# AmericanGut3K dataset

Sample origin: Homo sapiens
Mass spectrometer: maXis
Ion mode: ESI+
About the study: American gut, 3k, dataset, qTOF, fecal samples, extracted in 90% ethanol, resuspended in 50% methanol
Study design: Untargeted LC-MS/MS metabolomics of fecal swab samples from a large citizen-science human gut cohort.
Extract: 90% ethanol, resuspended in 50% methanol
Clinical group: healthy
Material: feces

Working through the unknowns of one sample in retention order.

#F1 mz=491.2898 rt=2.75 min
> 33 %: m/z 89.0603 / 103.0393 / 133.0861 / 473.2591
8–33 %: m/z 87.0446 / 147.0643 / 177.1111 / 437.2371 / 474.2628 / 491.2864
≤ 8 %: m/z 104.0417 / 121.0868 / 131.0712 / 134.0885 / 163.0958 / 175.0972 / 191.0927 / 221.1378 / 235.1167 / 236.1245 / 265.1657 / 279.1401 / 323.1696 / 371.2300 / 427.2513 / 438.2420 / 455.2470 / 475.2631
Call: Fragments with one fitting formula: 103.0393 C4H7O3+, 89.0603 C4H9O2+, 87.0446 C4H7O2+. Possible markers: 89.0603 (polyethylene glycol unit).

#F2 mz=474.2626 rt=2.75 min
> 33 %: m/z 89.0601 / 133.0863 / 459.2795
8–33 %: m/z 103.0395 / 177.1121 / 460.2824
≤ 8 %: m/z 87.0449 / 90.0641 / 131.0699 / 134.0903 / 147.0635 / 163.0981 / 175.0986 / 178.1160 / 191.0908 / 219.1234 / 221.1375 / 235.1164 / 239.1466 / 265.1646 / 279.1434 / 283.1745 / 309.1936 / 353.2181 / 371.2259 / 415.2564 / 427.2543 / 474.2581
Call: Fragments with one fitting formula: 103.0395 C4H7O3+, 89.0601 C4H9O2+, 87.0449 C4H7O2+. Possible markers: 89.0601 (polyethylene glycol unit).

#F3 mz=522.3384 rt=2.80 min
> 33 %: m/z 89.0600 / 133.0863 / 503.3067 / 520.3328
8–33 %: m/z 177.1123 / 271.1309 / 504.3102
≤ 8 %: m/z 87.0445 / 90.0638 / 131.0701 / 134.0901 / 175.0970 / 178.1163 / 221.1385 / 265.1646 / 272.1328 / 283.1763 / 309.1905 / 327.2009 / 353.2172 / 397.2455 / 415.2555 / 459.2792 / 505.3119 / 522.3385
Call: Fragments with one fitting formula: 89.0600 C4H9O2+. Possible markers: 89.0600 (polyethylene glycol unit).

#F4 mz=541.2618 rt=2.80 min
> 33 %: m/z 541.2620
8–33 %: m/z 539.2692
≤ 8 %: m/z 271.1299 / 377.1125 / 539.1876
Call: Ion formula probably C22H46KO12+. Another ion of the same compound would help confirm this.

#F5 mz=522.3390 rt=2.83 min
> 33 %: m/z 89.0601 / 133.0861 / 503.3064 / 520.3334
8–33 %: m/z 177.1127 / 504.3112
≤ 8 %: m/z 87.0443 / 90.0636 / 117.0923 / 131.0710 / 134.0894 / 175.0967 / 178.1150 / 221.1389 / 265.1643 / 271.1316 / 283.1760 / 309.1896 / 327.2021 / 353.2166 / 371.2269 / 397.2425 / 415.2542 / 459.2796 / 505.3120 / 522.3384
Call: Fragments with one fitting formula: 89.0601 C4H9O2+. Possible markers: 89.0601 (polyethylene glycol unit).

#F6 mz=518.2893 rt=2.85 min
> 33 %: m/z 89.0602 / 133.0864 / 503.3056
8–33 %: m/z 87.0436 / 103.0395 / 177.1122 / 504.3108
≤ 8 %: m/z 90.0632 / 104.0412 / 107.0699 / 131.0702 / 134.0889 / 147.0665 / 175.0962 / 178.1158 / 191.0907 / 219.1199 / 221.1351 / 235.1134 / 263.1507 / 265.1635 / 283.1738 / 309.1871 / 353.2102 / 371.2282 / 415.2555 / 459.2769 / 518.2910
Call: Fragments with one fitting formula: 147.0665 C7H7N4+, 103.0395 C4H7O3+, 89.0602 C4H9O2+, 87.0436 C4H7O2+. Possible markers: 89.0602 (polyethylene glycol unit).

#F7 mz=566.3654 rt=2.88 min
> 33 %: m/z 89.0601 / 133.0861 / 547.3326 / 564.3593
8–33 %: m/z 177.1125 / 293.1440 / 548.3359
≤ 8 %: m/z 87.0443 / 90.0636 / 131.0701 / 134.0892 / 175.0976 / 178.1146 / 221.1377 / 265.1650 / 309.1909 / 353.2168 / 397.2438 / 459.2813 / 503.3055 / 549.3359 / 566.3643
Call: Fragments with one fitting formula: 89.0601 C4H9O2+. Possible markers: 89.0601 (polyethylene glycol unit).

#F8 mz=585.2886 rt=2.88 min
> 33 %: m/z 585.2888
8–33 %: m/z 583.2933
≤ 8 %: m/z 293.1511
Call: Ion formula probably C24H50KO13+. This scan alone may not settle the call.

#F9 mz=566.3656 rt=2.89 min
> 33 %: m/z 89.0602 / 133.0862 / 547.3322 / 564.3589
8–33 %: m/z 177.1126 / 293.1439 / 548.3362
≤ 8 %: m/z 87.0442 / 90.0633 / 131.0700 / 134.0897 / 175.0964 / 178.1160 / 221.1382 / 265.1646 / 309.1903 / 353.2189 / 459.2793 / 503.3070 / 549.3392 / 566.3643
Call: Fragments with one fitting formula: 89.0602 C4H9O2+. Possible markers: 89.0602 (polyethylene glycol unit).

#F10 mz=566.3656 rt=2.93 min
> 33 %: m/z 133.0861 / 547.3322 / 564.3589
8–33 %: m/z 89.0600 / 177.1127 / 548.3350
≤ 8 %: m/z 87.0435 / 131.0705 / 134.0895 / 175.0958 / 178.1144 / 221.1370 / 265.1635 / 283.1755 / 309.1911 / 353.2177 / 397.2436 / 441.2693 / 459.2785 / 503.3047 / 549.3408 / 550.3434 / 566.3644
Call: Fragments with one fitting formula: 89.0600 C4H9O2+. Possible markers: 89.0600 (polyethylene glycol unit).

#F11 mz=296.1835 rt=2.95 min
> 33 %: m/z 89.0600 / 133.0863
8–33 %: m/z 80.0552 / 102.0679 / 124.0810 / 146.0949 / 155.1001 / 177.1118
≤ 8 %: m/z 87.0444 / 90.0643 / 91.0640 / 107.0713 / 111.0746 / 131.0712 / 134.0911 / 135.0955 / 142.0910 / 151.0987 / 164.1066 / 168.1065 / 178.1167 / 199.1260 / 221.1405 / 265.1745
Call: Fragments with one fitting formula: 89.0600 C4H9O2+. Possible markers: 89.0600 (polyethylene glycol unit).

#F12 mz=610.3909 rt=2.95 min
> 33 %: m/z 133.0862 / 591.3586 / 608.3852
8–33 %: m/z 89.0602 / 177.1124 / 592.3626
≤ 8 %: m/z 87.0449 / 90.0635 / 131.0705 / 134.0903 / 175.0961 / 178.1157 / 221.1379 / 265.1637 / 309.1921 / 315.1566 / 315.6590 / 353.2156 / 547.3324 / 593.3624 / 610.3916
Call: Fragments with one fitting formula: 89.0602 C4H9O2+. Possible markers: 89.0602 (polyethylene glycol unit).

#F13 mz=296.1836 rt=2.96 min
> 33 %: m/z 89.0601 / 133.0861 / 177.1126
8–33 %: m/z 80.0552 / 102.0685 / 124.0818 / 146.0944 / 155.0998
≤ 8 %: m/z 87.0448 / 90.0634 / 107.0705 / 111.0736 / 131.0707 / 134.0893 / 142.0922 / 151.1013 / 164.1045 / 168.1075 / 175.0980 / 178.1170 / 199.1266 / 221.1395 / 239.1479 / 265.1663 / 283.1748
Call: Fragments with one fitting formula: 89.0601 C4H9O2+, 87.0448 C4H7O2+. Possible markers: 89.0601 (polyethylene glycol unit).

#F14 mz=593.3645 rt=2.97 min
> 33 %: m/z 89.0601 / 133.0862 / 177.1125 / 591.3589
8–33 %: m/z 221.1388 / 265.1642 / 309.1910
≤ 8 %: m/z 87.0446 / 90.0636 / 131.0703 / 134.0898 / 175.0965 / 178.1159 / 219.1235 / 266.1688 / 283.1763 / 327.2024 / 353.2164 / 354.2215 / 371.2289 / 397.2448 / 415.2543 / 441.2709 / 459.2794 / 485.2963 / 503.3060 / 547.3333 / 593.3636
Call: Fragments with one fitting formula: 89.0601 C4H9O2+, 87.0446 C4H7O2+. Possible markers: 89.0601 (polyethylene glycol unit).

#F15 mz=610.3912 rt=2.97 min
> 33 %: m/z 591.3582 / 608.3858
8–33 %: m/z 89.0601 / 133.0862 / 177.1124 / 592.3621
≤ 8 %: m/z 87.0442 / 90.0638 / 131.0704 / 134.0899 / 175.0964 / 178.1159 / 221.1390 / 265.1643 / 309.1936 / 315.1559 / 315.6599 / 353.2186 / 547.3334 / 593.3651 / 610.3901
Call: Fragments with one fitting formula: 89.0601 C4H9O2+. Possible markers: 89.0601 (polyethylene glycol unit).

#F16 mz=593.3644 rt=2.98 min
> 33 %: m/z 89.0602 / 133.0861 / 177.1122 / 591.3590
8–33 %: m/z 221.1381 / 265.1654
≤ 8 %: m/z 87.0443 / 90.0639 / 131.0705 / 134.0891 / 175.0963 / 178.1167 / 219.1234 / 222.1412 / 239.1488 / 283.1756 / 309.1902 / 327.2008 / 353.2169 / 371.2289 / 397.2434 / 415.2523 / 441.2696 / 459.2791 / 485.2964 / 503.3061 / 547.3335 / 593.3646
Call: Fragments with one fitting formula: 131.0705 C6H11O3+, 89.0602 C4H9O2+, 87.0443 C4H7O2+. Possible markers: 89.0602 (polyethylene glycol unit).

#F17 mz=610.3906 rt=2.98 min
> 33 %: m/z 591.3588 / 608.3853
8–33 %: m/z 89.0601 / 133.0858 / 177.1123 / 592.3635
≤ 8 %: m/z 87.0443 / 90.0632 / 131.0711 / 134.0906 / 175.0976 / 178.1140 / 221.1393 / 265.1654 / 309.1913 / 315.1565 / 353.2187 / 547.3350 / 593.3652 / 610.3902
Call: Fragments with one fitting formula: 89.0601 C4H9O2+. Possible markers: 89.0601 (polyethylene glycol unit).

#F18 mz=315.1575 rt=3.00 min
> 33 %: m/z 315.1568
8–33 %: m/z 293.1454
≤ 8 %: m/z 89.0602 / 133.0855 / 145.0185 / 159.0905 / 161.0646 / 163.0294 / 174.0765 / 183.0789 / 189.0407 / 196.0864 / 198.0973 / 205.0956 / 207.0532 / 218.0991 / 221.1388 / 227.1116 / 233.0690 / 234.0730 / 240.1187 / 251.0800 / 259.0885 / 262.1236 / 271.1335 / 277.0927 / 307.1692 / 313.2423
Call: Fragments with one fitting formula: 89.0602 C4H9O2+. Possible markers: 89.0602 (polyethylene glycol unit).

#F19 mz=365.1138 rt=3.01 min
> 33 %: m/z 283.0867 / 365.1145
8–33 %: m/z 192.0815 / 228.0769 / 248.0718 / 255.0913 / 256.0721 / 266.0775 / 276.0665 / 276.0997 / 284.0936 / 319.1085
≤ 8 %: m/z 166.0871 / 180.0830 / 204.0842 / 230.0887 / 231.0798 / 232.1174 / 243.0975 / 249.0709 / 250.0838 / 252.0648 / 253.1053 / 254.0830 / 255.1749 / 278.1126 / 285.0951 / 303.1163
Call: Losses from the precursor: CH2O2 to 319.1085. Fragments with one fitting formula: 166.0871 C9H12NO2+.
